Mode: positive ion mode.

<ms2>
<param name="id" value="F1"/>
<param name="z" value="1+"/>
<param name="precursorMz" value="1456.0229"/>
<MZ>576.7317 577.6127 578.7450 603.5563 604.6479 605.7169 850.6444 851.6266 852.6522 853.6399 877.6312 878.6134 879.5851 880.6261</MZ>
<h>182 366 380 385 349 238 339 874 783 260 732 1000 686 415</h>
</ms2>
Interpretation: Best ion formula, uncertain: C81H149O17P2+. Another ion of the same compound would help confirm this. Much of the strong signal is not assigned to this ion. tR 67.2 min.

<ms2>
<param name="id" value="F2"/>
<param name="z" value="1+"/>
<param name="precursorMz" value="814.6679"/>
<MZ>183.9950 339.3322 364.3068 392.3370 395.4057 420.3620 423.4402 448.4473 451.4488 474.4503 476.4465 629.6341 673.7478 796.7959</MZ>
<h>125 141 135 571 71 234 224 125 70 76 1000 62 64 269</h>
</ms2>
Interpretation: Composition C47H93NO7P+; not identified further. This scan alone may not settle the call. tR 67.3 min.

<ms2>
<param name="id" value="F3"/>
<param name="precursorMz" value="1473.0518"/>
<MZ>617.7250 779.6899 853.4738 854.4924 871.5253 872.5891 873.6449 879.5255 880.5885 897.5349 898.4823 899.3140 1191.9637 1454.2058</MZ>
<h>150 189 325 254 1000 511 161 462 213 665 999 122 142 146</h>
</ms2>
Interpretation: Best ion formula, uncertain: C81H152NO17P2+. Much of the strong signal is not assigned to this ion. tR 67.1 min.

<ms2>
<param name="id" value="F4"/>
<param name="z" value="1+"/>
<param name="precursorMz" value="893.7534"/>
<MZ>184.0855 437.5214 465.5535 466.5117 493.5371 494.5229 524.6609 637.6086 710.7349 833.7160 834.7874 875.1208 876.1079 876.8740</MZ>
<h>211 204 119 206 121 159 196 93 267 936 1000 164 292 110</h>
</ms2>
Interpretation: Composition C53H101N2O8+; not identified further. Another ion of the same compound would help confirm this. tR 67.0 min.

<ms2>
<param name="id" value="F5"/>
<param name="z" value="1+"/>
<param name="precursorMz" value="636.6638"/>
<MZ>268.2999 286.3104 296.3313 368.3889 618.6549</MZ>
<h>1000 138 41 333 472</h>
<ion>"C18H38N+" "C18H40NO+" "C20H42N+" "C24H50NO+" "C42H84NO+ loss of H2O"</ion>
</ms2>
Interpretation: Tentatively N-[(2S,3R)-3-hydroxyoctadecan-2-yl]tetracosanamide, CCCCCCCCCCCCCCCCCCCCCCCC(=O)NC(C)C(O)CCCCCCCCCCCCCCC or a related isomer (C42H85NO2, [M+H]+). Estimated probability 0.53. tR 67.0 min.
Ranked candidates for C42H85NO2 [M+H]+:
N-[(2S,3R)-3-hydroxyoctadecan-2-yl]tetracosanamide, CCCCCCCCCCCCCCCCCCCCCCCC(=O)NC(C)C(O)CCCCCCCCCCCCCCC (53%)
N-(1-hydroxyoctadecan-2-yl)tetracosanamide, CCCCCCCCCCCCCCCCCCCCCCCC(=O)NC(CO)CCCCCCCCCCCCCCCC (5%)
other (42%)

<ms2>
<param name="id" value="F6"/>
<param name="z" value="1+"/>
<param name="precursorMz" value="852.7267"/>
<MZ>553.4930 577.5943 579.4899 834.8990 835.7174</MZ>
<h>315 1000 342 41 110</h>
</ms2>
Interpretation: Composition C51H98NO8+; not identified further. This scan alone may not settle the call. tR 67.0 min.

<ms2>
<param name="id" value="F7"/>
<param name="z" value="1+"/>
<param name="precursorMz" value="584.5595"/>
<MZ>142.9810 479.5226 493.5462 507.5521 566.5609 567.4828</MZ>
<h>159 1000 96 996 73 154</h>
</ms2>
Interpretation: Best ion formula, uncertain: C36H74NO4+. tR 67.2 min.

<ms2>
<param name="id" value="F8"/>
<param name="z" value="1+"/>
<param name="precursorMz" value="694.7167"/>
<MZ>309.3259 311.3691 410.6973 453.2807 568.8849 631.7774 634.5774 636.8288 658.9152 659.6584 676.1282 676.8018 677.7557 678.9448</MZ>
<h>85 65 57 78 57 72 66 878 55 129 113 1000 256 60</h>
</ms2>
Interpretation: Reads as inorganic or metal-containing ion. Estimated probability 0.65. tR 67.0 min.

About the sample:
Sample origin: Homo sapiens
Instrument: LTQ Orbitrap Velos
Time: 3 hours
Material: Calu-3 2B4 cells
Treatment: icMERS-CoV infection
Method: lipidomics, positive mode
Study: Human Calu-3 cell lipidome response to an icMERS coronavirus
